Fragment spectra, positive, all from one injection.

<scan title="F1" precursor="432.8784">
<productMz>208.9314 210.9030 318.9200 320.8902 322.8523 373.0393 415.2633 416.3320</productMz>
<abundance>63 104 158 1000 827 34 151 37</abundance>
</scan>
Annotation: Reads as inorganic or metal-containing ion. This scan alone may not settle the call. Eluted at 80.3 min.

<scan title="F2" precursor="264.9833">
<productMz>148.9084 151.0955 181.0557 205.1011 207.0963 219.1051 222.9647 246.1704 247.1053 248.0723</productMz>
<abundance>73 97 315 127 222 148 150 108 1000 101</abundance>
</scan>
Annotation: Reads as inorganic or metal-containing ion. This scan alone may not settle the call. Eluted at 79.9 min.

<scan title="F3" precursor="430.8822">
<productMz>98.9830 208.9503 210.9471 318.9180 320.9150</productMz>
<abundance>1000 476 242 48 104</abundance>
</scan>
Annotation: Reads as inorganic or metal-containing ion. Eluted at 79.8 min.

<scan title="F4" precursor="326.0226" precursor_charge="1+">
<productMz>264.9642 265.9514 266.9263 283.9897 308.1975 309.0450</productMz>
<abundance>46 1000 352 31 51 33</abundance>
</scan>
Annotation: Reads as inorganic or metal-containing ion. Eluted at 81.4 min.

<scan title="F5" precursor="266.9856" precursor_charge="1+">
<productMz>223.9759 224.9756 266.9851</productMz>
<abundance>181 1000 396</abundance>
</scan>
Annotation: Reads as inorganic or metal-containing ion. Eluted at 81.2 min.

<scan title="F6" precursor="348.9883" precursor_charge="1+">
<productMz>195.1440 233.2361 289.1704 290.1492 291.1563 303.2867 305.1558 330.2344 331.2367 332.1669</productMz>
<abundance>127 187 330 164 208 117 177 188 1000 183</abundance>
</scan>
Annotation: Reads as inorganic or metal-containing ion. This scan alone may not settle the call. Eluted at 80.8 min.

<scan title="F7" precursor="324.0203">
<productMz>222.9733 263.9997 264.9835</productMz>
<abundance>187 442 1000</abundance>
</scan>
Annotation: Neutral losses: C2H4O2 to 263.9997. Formula candidates: C9H10NO12+ (score 0.69, explains 100%); C10H14NO7S2+ (score 0.17, explains 100%). Top candidate: [M+H]+ of C9H9NO12. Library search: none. Eluted at 80.5 min.

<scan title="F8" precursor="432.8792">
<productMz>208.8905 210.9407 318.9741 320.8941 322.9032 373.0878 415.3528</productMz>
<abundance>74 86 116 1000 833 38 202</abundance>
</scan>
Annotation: Reads as inorganic or metal-containing ion. This scan alone may not settle the call. Eluted at 79.2 min.

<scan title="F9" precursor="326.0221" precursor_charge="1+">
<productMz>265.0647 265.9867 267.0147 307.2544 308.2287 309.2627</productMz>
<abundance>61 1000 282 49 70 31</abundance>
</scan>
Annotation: Reads as inorganic or metal-containing ion. This scan alone may not settle the call. Eluted at 80.3 min.

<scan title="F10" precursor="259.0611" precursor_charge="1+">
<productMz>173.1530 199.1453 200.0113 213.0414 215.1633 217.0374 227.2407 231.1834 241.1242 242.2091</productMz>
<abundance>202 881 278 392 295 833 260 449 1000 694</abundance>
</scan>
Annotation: Formula: undetermined. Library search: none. Eluted at 80.4 min.

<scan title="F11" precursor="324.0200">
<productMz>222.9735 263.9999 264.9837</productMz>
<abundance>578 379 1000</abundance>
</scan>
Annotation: Neutral losses: C2H4O2 to 263.9999. Formula candidates: C13H11ClN3O3S+ (score 0.09, explains 100%); C10H14NO7S2+ (score 0.09, explains 100%). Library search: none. Eluted at 79.5 min.

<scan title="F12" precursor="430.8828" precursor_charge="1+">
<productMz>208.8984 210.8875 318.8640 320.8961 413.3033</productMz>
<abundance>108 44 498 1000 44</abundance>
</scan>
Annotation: Reads as inorganic or metal-containing ion. Eluted at 80.9 min.

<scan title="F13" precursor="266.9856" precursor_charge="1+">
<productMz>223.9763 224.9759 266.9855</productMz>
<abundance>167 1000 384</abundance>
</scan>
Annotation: Reads as inorganic or metal-containing ion. Eluted at 80.1 min.

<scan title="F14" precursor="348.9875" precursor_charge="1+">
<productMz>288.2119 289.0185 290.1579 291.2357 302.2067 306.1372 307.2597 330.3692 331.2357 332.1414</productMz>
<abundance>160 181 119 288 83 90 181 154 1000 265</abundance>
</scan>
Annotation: Reads as inorganic or metal-containing ion. This scan alone may not settle the call. Eluted at 79.7 min.

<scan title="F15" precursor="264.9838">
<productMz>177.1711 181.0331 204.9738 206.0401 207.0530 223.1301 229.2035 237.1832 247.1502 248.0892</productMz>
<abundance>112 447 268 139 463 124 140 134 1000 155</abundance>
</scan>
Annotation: Reads as inorganic or metal-containing ion. This scan alone may not settle the call. Eluted at 81.0 min.

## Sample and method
Source: Homo sapiens
Instrument: LTQ Orbitrap Velos
Study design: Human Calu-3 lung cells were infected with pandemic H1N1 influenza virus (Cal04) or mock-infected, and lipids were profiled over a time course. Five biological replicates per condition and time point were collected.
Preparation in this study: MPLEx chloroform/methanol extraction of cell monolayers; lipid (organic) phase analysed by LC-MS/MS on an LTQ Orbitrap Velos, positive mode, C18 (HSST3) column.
Strain: Calu-3
Material: cultured lung cells, lipid extract
Time: 36 h
Extract: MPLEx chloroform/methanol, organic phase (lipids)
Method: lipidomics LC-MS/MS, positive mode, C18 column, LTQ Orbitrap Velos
Treatment: pandemic H1N1 influenza virus (Cal04)
Title: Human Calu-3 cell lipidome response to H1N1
Keywords: omics, lipidomics, H7N9
Accession: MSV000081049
